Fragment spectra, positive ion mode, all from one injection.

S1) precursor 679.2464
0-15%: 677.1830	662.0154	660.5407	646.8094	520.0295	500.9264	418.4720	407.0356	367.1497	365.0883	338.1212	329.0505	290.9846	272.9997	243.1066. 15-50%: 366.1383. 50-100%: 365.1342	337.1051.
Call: Tentative composition C35H35N8O5S+. A better scan would help confirm this. Eluted at 41 s.
Ranked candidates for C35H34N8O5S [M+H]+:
[C-]#[N+]C(=Cc1cc2c(s1)-c1ccc(N(C)CCOC(=O)NCc3ccc(COc4nc(N)nc5nc[nH]c45)cc3)cc1C2(C)C)C(=O)OC, p=0.14
COC(=O)C(C#N)=Cc1cc2c(s1)-c1ccc(N(C)CCOC(=O)NCc3ccc(COc4nc(N)nc5nc[nH]c45)cc3)cc1C2(C)C, p=0.06
other, p=0.80

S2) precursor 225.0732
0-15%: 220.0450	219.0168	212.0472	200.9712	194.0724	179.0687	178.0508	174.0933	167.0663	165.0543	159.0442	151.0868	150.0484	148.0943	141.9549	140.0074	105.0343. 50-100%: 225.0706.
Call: Tentative composition C9H14NaO5+. Another ion of the same compound would help confirm this. Eluted at 44 s.

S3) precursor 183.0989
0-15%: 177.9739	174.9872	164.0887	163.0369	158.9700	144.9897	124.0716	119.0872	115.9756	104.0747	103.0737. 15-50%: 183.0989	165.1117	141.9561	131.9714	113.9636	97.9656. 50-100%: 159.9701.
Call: Likely inorganic or metal-containing ion. A better scan would help confirm this. Eluted at 48 s.

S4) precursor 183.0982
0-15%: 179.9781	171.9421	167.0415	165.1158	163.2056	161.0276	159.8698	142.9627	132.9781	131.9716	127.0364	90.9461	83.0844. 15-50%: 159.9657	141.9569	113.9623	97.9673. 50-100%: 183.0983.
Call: Likely inorganic or metal-containing ion. Eluted at 50 s.

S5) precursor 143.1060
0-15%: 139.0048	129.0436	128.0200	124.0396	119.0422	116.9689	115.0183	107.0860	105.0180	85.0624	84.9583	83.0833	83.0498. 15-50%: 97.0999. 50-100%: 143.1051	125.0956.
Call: The ion is C8H15O2+. A better scan would help confirm this. Eluted at 51 s.
Peaks:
97.0999: C7H13+ loss of CH2O2
125.0956: C8H13O+ loss of H2O
143.1051: C8H15O2+ precursor
Ranked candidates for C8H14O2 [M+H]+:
gamma-Octanolactone, CCCCC1CCC(=O)O1, p=0.24
CCCC1CCCC(=O)O1, p=0.14
other, p=0.62

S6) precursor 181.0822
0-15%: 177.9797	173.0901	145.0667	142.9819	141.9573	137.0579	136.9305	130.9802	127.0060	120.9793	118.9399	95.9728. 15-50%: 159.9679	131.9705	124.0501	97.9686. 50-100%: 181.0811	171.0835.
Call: Tentative composition C8H14NaO3+. Another ion of the same compound would help confirm this. Some main peaks are unassigned, so the spectrum may be mixed. Eluted at 63 s.

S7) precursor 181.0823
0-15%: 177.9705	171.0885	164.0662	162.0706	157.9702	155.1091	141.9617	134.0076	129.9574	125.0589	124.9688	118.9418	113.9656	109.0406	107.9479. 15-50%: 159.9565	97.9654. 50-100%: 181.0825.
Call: Tentative composition C8H14NaO3+. Another ion of the same compound would help confirm this. Eluted at 64 s.

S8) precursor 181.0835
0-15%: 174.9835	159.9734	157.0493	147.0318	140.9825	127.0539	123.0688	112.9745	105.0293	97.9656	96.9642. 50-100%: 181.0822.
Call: Tentative composition C8H14NaO3+. Another ion of the same compound would help confirm this. Eluted at 65 s.

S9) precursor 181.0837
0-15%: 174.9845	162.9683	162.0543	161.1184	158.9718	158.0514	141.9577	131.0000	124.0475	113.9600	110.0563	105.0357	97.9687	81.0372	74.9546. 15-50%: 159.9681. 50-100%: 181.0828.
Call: Likely inorganic or metal-containing ion. A better scan would help confirm this. Eluted at 67 s.

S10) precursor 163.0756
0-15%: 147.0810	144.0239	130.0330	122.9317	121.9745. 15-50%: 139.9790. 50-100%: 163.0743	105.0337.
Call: Ion C10H11O2+, likely [M+H]+ of C10H10O2; structure open. Eluted at 71 s.
Peaks:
105.0337: C7H5O+ loss of C3H6O
163.0743: C10H11O2+ precursor
Ranked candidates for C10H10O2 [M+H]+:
Benzoylacetone, CC(=O)CC(=O)c1ccccc1, p=0.30
Allyl benzoate, C=CCOC(=O)c1ccccc1, p=0.08
[6-(2-methoxyethenyl)cyclohexa-2,4-dien-1-ylidene]methanone, COC=CC1C=CC=CC1=C=O, p=0.05
other, p=0.57

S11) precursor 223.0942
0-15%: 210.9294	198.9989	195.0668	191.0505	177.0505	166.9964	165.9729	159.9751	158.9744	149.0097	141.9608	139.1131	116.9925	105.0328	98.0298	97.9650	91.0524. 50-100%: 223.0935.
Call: Tentative composition C10H16NaO4+. A better scan would help confirm this. Eluted at 82 s.

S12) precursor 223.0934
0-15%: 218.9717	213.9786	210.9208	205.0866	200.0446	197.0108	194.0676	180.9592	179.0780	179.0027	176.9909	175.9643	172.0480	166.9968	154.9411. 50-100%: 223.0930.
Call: Tentative composition C10H16NaO4+. A better scan would help confirm this. Eluted at 83 s.

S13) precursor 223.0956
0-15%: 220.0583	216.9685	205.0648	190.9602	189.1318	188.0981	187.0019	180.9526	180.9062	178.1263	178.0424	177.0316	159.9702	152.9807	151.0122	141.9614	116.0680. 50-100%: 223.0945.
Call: Tentative composition C12H15O4+. A better scan would help confirm this. Eluted at 84 s.

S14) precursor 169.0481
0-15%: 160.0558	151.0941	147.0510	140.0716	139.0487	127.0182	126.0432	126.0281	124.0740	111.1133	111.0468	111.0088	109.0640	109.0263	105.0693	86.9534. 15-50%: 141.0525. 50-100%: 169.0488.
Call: Precursor loses CO to 141.0525, C2H4O2 to 109.0263. By mass alone: 139.0487 C6H7N2O2+. Eluted at 88 s.

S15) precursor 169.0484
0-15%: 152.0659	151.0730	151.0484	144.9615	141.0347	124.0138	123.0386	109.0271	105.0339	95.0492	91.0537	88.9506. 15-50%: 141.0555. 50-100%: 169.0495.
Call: The ion is C8H9O4+. A better scan would help confirm this. Eluted at 89 s.

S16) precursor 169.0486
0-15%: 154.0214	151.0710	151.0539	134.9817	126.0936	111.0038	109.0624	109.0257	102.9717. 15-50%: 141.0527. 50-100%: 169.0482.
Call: Tentative composition C8H9O4+. A better scan would help confirm this. Eluted at 90 s.

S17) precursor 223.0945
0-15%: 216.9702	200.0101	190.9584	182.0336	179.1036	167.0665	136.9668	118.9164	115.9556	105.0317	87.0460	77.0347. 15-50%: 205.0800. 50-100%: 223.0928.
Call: Tentative composition C10H16NaO4+. A better scan would help confirm this. Eluted at 91 s.

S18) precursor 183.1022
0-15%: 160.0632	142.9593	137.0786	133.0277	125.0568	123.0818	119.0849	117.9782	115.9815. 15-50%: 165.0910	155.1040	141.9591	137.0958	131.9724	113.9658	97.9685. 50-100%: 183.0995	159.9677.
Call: The ion is C10H15O3+. A better scan would help confirm this. Eluted at 92 s.

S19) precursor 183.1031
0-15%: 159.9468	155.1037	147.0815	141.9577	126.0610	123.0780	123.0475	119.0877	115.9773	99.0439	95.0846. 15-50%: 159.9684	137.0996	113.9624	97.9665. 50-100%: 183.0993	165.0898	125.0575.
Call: Precursor loses 2 H2O to 147.0815. By mass alone: 99.0439 C5H7O2+. Eluted at 93 s.

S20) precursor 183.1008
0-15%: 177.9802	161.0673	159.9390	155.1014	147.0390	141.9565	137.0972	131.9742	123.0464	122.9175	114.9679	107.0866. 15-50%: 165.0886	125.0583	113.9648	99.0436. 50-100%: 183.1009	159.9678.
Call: The ion is C10H15O3+. A better scan would help confirm this. Eluted at 94 s.

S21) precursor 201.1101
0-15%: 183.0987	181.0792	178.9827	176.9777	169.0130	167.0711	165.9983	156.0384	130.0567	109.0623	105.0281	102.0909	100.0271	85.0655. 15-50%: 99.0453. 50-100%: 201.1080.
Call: Precursor loses H2O to 183.0987. Eluted at 96 s.

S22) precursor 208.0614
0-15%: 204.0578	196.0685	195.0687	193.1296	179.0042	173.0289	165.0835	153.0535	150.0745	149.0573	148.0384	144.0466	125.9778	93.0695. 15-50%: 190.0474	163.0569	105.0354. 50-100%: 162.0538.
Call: Ion C10H10NO4+, likely [M+H]+ of C10H9NO4; structure open. A better scan would help confirm this. Eluted at 99 s.
Peaks:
93.0695: C7H9+ loss of C3HNO4
148.0384: C8H6NO2+ loss of C2H4O2
153.0535: C8H9O3+ loss of C2HNO
162.0538: C9H8NO2+ loss of CH2O2

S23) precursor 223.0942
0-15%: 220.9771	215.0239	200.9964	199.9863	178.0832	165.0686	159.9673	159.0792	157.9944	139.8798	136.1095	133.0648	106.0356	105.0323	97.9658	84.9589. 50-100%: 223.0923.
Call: Tentative composition C10H16NaO4+. A better scan would help confirm this. Eluted at 99 s.

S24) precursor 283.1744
0-15%: 264.1273	253.0775	240.0873	218.0726	199.0289	195.1242	177.1122	169.9892	169.0909	166.0600	149.0556	139.0088	133.0525	116.0686. 15-50%: 134.0884	133.0847. 50-100%: 283.1762	89.0583.
Call: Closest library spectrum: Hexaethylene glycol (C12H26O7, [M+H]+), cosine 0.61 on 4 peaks; too weak to name it. By mass alone: 89.0583 C4H9O2+. Possible markers: 89.0583 (polyethylene glycol unit). Eluted at 111 s.

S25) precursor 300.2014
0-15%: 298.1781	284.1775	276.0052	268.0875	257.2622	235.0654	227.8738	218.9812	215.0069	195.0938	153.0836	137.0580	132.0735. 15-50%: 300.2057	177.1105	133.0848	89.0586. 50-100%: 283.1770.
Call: Tentative composition C12H30NO7+. A better scan would help confirm this. Eluted at 111 s.

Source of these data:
Organism or sample type: Homo sapiens
Mass spectrometer: maXis
Sample: material: feces
Data set: Danone fermentation study
